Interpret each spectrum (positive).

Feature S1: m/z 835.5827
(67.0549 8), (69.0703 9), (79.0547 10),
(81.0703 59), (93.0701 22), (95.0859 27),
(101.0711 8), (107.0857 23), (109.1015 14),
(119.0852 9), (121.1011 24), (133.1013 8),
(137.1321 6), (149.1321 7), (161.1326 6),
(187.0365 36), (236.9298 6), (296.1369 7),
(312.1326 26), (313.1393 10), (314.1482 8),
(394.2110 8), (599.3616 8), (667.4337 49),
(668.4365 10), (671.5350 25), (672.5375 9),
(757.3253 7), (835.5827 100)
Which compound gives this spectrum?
By mass alone: 161.1326 C12H17+, 119.0852 C9H11+, 109.1015 C8H13+, 107.0857 C8H11+, 101.0711 C4H9N2O+, 95.0859 C7H11+, 93.0701 C7H9+, 81.0703 C6H9+, 79.0547 C6H7+, 69.0703 C5H9+. Retention 581 s.

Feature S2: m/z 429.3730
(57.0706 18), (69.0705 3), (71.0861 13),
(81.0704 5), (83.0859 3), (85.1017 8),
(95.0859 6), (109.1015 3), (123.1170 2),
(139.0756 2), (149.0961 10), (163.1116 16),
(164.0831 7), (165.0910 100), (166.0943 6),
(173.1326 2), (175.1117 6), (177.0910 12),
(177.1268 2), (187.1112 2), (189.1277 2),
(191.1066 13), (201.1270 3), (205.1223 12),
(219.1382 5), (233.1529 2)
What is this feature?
By mass alone: 165.0910 C10H13O2+, 163.1116 C11H15O+, 149.0961 C10H13O+, 95.0859 C7H11+, 85.1017 C6H13+. Retention 582 s.

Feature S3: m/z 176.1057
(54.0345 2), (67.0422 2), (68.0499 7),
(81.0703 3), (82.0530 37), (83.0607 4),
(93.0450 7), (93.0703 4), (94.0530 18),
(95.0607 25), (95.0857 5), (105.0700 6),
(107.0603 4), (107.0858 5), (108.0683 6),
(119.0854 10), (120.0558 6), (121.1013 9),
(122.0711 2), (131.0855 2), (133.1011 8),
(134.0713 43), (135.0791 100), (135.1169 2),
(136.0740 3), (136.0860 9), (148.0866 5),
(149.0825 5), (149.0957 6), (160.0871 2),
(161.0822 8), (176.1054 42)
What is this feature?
By mass alone: 161.0822 C8H9N4+, 134.0713 C7H8N3+, 120.0558 C6H6N3+, 119.0854 C9H11+, 107.0858 C8H11+, 105.0700 C8H9+, 95.0857 C7H11+, 68.0499 C4H6N+. Retention 581 s.

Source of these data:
Organism: Euphorbiaceae
Acquired on: Q-Exactive Plus
Preparation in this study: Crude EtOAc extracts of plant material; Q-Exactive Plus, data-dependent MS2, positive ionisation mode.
Setting: New Caledonia
Material: plant crude extract
Extract: ethyl acetate
Method: Q-Exactive Plus, ddMS2, positive mode
Dataset: New Caledonian Euphorbiaceae part1
Accession: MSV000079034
